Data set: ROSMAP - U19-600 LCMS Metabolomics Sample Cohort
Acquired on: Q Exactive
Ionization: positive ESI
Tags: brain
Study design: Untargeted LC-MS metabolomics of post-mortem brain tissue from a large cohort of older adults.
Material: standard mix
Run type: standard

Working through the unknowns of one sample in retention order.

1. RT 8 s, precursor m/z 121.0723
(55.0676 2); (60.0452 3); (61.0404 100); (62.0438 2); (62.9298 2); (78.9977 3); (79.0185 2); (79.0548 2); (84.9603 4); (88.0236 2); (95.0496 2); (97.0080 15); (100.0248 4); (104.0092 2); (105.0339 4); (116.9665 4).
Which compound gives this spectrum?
Ion formula probably C2H9N4O2+. Confidence 0.90.

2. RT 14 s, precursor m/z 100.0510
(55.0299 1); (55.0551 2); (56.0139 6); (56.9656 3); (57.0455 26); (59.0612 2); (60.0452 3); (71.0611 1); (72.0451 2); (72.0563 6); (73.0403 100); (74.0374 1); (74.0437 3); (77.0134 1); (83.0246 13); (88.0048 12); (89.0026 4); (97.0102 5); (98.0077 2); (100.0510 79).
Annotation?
Likely formula C3H5N3O ([M+H]+, ion C3H6N3O+). Confidence 0.89.
Annotated peaks: m/z 100.0510 precursor | m/z 83.0246 C3H3N2O+ loss of NH3 | m/z 73.0403 C2H5N2O+ loss of HCN | m/z 57.0455 C2H5N2+ loss of HNCO | m/z 56.0139 C2H2NO+ loss of CH4N2

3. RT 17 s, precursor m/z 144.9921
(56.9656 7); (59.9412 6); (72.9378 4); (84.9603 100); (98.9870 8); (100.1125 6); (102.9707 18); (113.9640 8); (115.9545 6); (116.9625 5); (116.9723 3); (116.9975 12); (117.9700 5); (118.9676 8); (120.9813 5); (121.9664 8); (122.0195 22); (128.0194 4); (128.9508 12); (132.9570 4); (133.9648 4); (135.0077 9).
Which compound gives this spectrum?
Reads as inorganic or metal-containing ion. Confidence 0.80.
